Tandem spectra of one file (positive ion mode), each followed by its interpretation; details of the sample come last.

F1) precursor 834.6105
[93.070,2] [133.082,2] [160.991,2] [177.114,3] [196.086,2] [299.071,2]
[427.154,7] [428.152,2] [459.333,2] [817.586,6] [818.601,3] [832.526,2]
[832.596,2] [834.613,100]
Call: Tentative composition C41H88NO15+. A better scan would help confirm this. RT 6.6 min.

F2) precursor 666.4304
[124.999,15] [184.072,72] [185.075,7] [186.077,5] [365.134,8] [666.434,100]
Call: A weak lead: PC 25:1;O2, C33H64NO10P, [M+H]+. Confidence 0.56. RT 6.4 min.
Peak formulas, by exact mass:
- 666.434 precursor
- 124.999 C2H6O4P+

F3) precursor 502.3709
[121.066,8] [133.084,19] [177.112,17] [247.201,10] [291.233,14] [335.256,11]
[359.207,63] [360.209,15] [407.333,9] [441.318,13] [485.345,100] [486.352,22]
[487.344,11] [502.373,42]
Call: Likely formula C27H48O7 ([M+NH4]+, ion C27H52NO7+). A better scan would help confirm this. Confidence 0.82. RT 6.5 min.
Peak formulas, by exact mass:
- 502.373 precursor
- 485.345 C27H49O7+
- 441.318 C25H45O6+
- 407.333 C22H47O6+
- 359.207 C18H31O7+
- 247.201 C17H27O+
Possible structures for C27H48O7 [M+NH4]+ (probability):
- CCCCCCC(C)(C)c1ccc(OCCOCCOCCOCCOCCOCCO)cc1 (0.13)
- CCCCCCCCCc1ccc(OCCOCCOCCOCCOCCOCCO)cc1 (0.03)
- not listed (0.84)

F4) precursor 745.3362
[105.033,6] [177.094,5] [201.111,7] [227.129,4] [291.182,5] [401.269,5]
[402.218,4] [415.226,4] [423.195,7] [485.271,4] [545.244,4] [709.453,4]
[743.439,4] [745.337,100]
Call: Likely formula C37H54O14 ([M+Na]+, ion C37H54NaO14+). This ion alone may not settle the call. Confidence 0.79. RT 6.4 min.
Peak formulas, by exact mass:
- 745.337 precursor
- 401.269 C25H37O4+
- 291.182 C14H27O6+
- 227.129 C12H19O4+
- 201.111 C10H17O4+
- 105.033 C7H5O+

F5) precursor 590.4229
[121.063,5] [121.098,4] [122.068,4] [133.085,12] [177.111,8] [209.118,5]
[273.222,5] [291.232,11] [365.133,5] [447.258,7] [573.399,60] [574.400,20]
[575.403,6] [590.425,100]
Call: Likely formula C31H56O9 ([M+NH4]+, ion C31H60NO9+). A better scan would help confirm this. Confidence 0.90. RT 6.5 min.
Peak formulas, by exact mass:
- 590.425 precursor
- 573.399 C31H57O9+
- 447.258 C22H39O9+
- 291.232 C19H31O2+
- 273.222 C19H29O+
- 209.118 C12H17O3+
- 121.063 C8H9O+
Possible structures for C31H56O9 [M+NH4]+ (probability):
- CCCCCCCCCc1ccc(OCCOCCOCCOCCOCCOCCOCCOCCO)cc1 (0.42)
- CCCCCCC(C)(C)c1ccc(OCCOCCOCCOCCOCCOCCOCCOCCO)cc1 (0.03)
- not listed (0.55)

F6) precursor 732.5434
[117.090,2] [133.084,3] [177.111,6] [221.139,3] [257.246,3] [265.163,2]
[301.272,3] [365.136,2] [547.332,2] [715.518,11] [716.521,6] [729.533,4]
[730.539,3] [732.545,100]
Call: Tentatively CCCCCCCCCCCCOCCOCCOCCOCCOCCOCCOCCOCCOCCOCCOCCOCCO or a related isomer (C36H74O13, [M+NH4]+). Confidence 0.51. RT 6.6 min.
Peak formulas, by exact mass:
- 732.545 precursor
- 715.518 C36H75O13+
- 547.332 C24H51O13+
- 301.272 C18H37O3+
- 265.163 C12H25O6+
- 257.246 C16H33O2+
- 221.139 C10H21O5+
- 177.111 C8H17O4+
- 133.084 C6H13O3+
- 117.090 C6H13O2+
Possible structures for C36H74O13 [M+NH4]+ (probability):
- CCCCCCCCCCCCOCCOCCOCCOCCOCCOCCOCCOCCOCCOCCOCCOCCO (0.36)
- not listed (0.64)

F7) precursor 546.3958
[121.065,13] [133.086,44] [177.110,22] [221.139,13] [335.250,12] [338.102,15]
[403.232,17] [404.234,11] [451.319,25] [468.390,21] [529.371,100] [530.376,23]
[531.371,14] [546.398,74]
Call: Likely formula C29H52O8 ([M+NH4]+, ion C29H56NO8+). A better scan would help confirm this. Confidence 0.78. RT 6.5 min.
Peak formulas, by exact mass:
- 546.398 precursor
- 529.371 C29H53O8+
- 451.319 C23H47O8+
- 403.232 C20H35O8+
- 121.065 C8H9O+

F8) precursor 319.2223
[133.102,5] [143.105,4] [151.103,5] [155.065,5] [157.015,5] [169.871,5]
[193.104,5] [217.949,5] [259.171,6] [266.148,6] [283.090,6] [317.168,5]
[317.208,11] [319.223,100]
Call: Tentative composition C18H32NaO3+. This ion alone may not settle the call. RT 6.3 min.

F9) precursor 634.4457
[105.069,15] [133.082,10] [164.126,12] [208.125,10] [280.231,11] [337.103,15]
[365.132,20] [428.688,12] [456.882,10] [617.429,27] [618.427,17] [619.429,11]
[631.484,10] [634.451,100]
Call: Tentative composition C33H64NO10+. A better scan would help confirm this. RT 6.5 min.

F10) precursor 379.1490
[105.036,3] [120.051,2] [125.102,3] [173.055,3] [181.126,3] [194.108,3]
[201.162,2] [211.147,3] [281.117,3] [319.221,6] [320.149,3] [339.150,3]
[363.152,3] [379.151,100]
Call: Tentative composition C21H24NaO5+. This ion alone may not settle the call. RT 6.4 min.

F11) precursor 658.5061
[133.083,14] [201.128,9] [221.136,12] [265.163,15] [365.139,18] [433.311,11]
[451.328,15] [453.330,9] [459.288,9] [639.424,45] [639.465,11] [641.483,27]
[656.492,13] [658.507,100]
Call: Ion formula C33H72NO11+; adduct and structure open. A better scan would help confirm this. RT 6.5 min.

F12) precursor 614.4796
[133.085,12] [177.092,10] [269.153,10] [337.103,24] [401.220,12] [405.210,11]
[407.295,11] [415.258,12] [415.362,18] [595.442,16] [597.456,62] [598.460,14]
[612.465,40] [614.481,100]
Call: Ion formula C31H68NO10+; adduct and structure open. A better scan would help confirm this. RT 6.5 min.

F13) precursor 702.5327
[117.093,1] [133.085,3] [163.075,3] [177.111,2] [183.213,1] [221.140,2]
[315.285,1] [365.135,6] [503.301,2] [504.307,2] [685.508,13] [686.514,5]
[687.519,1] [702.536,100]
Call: Likely formula C35H72O12 ([M+NH4]+, ion C35H76NO12+). Likely class: Organooxygen compounds. Confidence 0.88. RT 6.6 min.
Peak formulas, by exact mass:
- 702.536 precursor
- 685.508 C35H73O12+
- 503.301 C22H47O12+
- 315.285 C19H39O3+
- 177.111 C8H17O4+
- 163.075 C10H11O2+
- 133.085 C6H13O3+
Possible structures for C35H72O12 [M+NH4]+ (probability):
- CCCCCCCCCCCCCOCCOCCOCCOCCOCCOCCOCCOCCOCCOCCOCCO (0.30)
- CC(C)CCCCCCCCCCOCCOCCOCCOCCOCCOCCOCCOCCOCCOCCOCCO (0.06)
- not listed (0.64)

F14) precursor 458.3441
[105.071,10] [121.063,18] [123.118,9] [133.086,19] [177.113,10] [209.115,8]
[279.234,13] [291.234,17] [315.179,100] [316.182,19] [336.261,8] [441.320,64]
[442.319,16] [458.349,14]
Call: Likely formula C25H44O6 ([M+NH4]+, ion C25H48NO6+). A better scan would help confirm this. Confidence 0.89. RT 6.5 min.
Peak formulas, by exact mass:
- 458.349 precursor
- 442.319 C24H44NO6+
- 441.320 C25H45O6+
- 315.179 C16H27O6+
- 209.115 C12H17O3+
- 123.118 C9H15+
- 121.063 C8H9O+
- 105.071 C8H9+
Possible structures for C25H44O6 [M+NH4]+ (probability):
- CCCCCCC(C)(C)c1ccc(OCCOCCOCCOCCOCCO)cc1 (0.34)
- CCCCCCCCCc1ccc(OCCOCCOCCOCCOCCO)cc1 (0.04)
- CCCCCC(C)(CC)c1ccc(OCCOCCOCCOCCOCCO)cc1 (0.03)
- not listed (0.59)

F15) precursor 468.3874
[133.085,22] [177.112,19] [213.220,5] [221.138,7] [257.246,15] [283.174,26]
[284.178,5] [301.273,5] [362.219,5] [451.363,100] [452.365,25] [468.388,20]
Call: Tentatively Hexaethylene glycol monododecyl ether, CCCCCCCCCCCCOCCOCCOCCOCCOCCOCCO or a related isomer (C24H50O7, [M+NH4]+). Likely class: Organooxygen compounds. Confidence 0.69. RT 6.7 min.
Peak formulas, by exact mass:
- 451.363 C24H51O7+
- 283.174 C12H27O7+
- 257.246 C16H33O2+
- 213.220 C14H29O+
Possible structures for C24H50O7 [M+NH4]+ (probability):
- Hexaethylene glycol monododecyl ether, CCCCCCCCCCCCOCCOCCOCCOCCOCCOCCO (0.69)
- not listed (0.31)

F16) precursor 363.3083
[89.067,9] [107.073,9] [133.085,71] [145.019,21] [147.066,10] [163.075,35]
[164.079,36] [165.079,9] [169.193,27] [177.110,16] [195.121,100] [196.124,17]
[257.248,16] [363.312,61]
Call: Tentatively 3,6,9,12-Tetraoxatetracosan-1-ol, CCCCCCCCCCCCOCCOCCOCCOCCO or a related isomer (C20H42O5, [M+H]+). Likely class: Organooxygen compounds. Confidence 0.58. RT 6.7 min.
Peak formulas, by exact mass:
- 363.312 precursor
- 257.248 C16H33O2+
- 195.121 C8H19O5+
- 169.193 C12H25+
- 147.066 C6H11O4+
Possible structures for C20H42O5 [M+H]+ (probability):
- 3,6,9,12-Tetraoxatetracosan-1-ol, CCCCCCCCCCCCOCCOCCOCCOCCO (0.43)
- not listed (0.57)

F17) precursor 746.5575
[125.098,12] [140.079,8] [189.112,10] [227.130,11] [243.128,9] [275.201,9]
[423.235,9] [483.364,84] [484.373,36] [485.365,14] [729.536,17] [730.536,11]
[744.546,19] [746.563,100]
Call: Tentative composition C37H80NO13+. A better scan would help confirm this. RT 6.5 min.

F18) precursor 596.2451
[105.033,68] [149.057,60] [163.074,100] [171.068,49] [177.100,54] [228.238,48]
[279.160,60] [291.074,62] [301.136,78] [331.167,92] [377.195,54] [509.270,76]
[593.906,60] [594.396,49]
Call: Ion formula C32H38NO10+; adduct and structure open. A better scan would help confirm this. Confidence 0.90. RT 6.4 min.
Peak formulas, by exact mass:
- 377.195 C21H29O6+
- 331.167 C23H23O2+
- 163.074 C10H11O2+
- 149.057 C9H9O2+
- 105.033 C7H5O+

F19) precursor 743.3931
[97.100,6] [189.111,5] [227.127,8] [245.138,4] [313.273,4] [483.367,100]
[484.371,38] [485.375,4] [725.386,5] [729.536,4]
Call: Likely the lipid PI 25:1;O2 (C34H63O15P, [M+H]+). Confidence 0.77. RT 6.5 min.
Peak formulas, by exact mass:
- 725.386 C34H62O14P+
- 313.273 C19H37O3+
- 245.138 C12H21O5+
- 227.127 C12H19O4+
- 189.111 C9H17O4+
- 97.100 C7H13+

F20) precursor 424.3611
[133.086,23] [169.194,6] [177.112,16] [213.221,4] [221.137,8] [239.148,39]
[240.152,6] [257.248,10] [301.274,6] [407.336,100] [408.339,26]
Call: [M+NH4]+ of C22H46O6; probably Laureth-5, CCCCCCCCCCCCOCCOCCOCCOCCOCCO or a near isomer. Likely class: Organooxygen compounds. Confidence 0.79. RT 6.7 min.
Peak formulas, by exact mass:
- 407.336 C22H47O6+
- 239.148 C10H23O6+
- 213.221 C14H29O+
- 169.194 C12H25+
Possible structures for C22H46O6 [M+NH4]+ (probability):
- Laureth-5, CCCCCCCCCCCCOCCOCCOCCOCCOCCO (0.79)
- CCCCCCCCC(C)CCOCCOCCOCCOCCOCCO (0.03)
- not listed (0.18)

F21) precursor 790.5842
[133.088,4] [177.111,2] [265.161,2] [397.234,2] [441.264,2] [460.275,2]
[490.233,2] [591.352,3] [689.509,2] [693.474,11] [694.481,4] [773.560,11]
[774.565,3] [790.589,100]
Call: Tentative composition C39H84NO14+. A better scan would help confirm this. Confidence 0.78. RT 6.6 min.
Peak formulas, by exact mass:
- 790.589 precursor
- 773.560 C39H81O14+
- 689.509 C38H73O10+
- 591.352 C26H55O14+
- 460.275 C19H42NO11+
- 397.234 C25H33O4+
- 265.161 C12H25O6+
- 177.111 C8H17O4+

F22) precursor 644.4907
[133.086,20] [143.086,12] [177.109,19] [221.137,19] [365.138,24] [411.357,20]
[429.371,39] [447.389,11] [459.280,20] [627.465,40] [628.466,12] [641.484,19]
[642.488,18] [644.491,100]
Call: Tentative composition C32H70NO11+. A better scan would help confirm this. Confidence 0.72. RT 6.6 min.
Peak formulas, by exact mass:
- 644.491 precursor
- 627.465 C32H67O11+
- 459.280 C20H43O11+
- 221.137 C10H21O5+
- 177.109 C8H17O4+
- 143.086 C11H11+
- 133.086 C6H13O3+

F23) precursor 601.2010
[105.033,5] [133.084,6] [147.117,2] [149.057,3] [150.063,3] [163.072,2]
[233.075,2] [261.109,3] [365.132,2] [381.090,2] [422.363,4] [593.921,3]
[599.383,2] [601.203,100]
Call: Likely formula C32H34O10 ([M+Na]+, ion C32H34NaO10+). This ion alone may not settle the call. Confidence 0.80. RT 6.4 min.
Peak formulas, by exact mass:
- 601.203 precursor
- 381.090 C19H18NaO7+
- 233.075 C11H14NaO4+
- 163.072 C8H12NaO2+
- 147.117 C11H15+
- 133.084 C6H13O3+
- 105.033 C7H5O+

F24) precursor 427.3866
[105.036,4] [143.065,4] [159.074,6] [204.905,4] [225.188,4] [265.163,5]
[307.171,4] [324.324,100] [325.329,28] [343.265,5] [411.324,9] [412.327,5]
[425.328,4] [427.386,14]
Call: Tentatively carboxymethyl-dimethyl-[3-(octadecanoylamino)propyl]azanium, CCCCCCCCCCCCCCCCCC(=O)NCCC[N+](C)(C)CC(=O)[O-] or a related isomer (C25H50N2O3, [M+H]+). A better scan would help confirm this. Confidence 0.54. RT 6.4 min.
Peak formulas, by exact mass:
- 427.386 precursor
- 324.324 C21H42NO+
- 159.074 C6H11N2O3+
Possible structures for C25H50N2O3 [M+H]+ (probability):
- carboxymethyl-dimethyl-[3-(octadecanoylamino)propyl]azanium, CCCCCCCCCCCCCCCCCC(=O)NCCC[N+](C)(C)CC(=O)[O-] (0.54)
- CC(C)CCCCCCCCCCCCCCC(=O)NCCC[N+](C)(C)CC(=O)[O-] (0.04)
- not listed (0.42)

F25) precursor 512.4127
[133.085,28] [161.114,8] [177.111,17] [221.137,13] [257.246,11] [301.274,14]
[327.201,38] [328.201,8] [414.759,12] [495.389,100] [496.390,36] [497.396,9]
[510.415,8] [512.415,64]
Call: Tentatively Dodecylheptaglycol, CCCCCCCCCCCCOCCOCCOCCOCCOCCOCCOCCO or a related isomer (C26H54O8, [M+NH4]+). Likely class: Organooxygen compounds. Confidence 0.56. RT 6.7 min.
Peak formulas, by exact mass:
- 512.415 precursor
- 495.389 C26H55O8+
- 327.201 C14H31O8+
- 257.246 C16H33O2+
- 221.137 C10H21O5+
- 177.111 C8H17O4+
- 161.114 C8H17O3+
- 133.085 C6H13O3+
Possible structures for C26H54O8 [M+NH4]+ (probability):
- Dodecylheptaglycol, CCCCCCCCCCCCOCCOCCOCCOCCOCCOCCOCCO (0.56)
- not listed (0.44)

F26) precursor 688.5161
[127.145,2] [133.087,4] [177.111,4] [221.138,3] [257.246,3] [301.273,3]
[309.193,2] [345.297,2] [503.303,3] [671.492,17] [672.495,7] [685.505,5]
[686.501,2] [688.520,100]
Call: Tentatively CCCCCCCCCCCCOCCOCCOCCOCCOCCOCCOCCOCCOCCOCCOCCO or a related isomer (C34H70O12, [M+NH4]+). Confidence 0.51. RT 6.6 min.
Peak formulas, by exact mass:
- 688.520 precursor
- 671.492 C34H71O12+
- 503.303 C22H47O12+
- 345.297 C20H41O4+
- 301.273 C18H37O3+
- 257.246 C16H33O2+
- 221.138 C10H21O5+
- 177.111 C8H17O4+
- 133.087 C6H13O3+
Possible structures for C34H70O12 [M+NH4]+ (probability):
- CCCCCCCCCCCCOCCOCCOCCOCCOCCOCCOCCOCCOCCOCCOCCO (0.40)
- not listed (0.60)

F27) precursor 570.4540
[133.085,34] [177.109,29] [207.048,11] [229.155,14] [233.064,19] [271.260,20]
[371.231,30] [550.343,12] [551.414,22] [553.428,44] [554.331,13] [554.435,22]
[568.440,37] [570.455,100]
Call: Tentative composition C29H64NO9+. A better scan would help confirm this. RT 6.5 min.

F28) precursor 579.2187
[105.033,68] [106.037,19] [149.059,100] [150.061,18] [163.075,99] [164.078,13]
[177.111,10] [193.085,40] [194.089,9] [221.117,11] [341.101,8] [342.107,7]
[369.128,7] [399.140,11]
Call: Likely formula C32H34O10 ([M+H]+, ion C32H35O10+). Likely class: Benzene and substituted derivatives. Confidence 0.73. RT 6.5 min.
Peak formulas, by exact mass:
- 369.128 C21H21O6+
- 341.101 C19H17O6+
- 221.117 C13H17O3+
- 193.085 C11H13O3+
- 177.111 C8H17O4+
- 163.075 C10H11O2+
- 149.059 C9H9O2+
- 105.033 C7H5O+

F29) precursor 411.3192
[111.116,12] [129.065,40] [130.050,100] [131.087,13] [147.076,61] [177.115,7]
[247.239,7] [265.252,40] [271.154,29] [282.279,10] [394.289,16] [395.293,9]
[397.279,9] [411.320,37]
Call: Likely formula C23H42N2O4 ([M+H]+, ion C23H43N2O4+). Likely class: Carboxylic acids and derivatives. Confidence 0.84. RT 6.4 min.
Peak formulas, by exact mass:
- 411.320 precursor
- 394.289 C23H40NO4+
- 282.279 C18H36NO+
- 265.252 C18H33O+
- 147.076 C5H11N2O3+
- 130.050 C5H8NO3+
- 129.065 C5H9N2O2+
- 111.116 C8H15+

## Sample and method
Species: Homo sapiens
Instrument: maXis
Material: skin swab
Title: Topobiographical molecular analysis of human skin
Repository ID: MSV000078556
